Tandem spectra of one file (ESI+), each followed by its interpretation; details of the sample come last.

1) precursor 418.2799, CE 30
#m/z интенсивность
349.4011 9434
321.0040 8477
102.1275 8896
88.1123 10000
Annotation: Tentative composition C21H40NO7+. This scan alone may not settle the call. The spectrum may be mixed. Retention time: 982 s.
Assigned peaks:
  88.1123 C5H14N+
  102.1275 C6H16N+

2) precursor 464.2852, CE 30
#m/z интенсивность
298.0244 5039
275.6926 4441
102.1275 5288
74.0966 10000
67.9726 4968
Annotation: Tentative composition C22H42NO9+. Another ion of the same compound would help confirm this. The spectrum may be mixed. Retention time: 982 s.
Assigned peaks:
  74.0966 C4H12N+
  102.1275 C6H16N+

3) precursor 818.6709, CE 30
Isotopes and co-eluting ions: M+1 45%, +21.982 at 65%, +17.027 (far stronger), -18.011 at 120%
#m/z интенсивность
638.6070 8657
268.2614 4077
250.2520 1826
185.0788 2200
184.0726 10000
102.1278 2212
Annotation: Neutral losses: C6H12O6 to 638.6070. Fragments with one fitting formula: 102.1278 C6H16N+. Retention time: 982 s.

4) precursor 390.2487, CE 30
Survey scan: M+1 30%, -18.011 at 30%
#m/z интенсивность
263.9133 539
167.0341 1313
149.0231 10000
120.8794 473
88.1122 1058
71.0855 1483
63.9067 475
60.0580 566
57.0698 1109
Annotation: Fragments with one fitting formula: 88.1122 C5H14N+, 71.0855 C5H11+, 57.0698 C4H9+. Retention time: 983 s.

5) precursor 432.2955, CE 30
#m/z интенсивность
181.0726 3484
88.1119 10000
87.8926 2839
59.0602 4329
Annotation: Tentative composition C22H42NO7+. This scan alone may not settle the call. The spectrum may be mixed. Retention time: 983 s.
Assigned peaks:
  88.1119 C5H14N+
  181.0726 C9H11NO3+•

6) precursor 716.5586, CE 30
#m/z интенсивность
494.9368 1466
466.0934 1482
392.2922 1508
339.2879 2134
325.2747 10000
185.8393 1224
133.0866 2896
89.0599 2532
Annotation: Composition C40H79NO7P+; not identified further. Retention time: 983 s.

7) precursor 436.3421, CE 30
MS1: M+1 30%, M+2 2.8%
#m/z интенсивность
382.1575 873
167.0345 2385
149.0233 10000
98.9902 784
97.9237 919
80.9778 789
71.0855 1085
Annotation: C26H46NO4+; most likely C26H42O4 as [M+NH4]+. No structure assigned. Likely class: Benzene and substituted derivatives. This scan alone may not settle the call. Retention time: 984 s.
Assigned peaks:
  71.0855 C5H11+
  149.0233 C8H5O3+
  167.0345 C8H7O4+

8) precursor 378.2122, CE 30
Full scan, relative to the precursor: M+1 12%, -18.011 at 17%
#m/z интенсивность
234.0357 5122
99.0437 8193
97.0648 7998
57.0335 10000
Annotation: Composition C17H32NO8+; not identified further. This scan alone may not settle the call. Retention time: 984 s.
Assigned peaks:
  57.0335 C3H5O+
  97.0648 C6H9O+
  99.0437 C5H7O2+
  234.0357 C8H10O8+•

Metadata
Instrument: Thermo Orbitrap ID-X Tribrid
Study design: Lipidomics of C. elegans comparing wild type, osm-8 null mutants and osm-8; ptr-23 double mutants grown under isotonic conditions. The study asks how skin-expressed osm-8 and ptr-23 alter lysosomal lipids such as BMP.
Run type: pooled QC
Method: positive mode lipidomics, C18
Sample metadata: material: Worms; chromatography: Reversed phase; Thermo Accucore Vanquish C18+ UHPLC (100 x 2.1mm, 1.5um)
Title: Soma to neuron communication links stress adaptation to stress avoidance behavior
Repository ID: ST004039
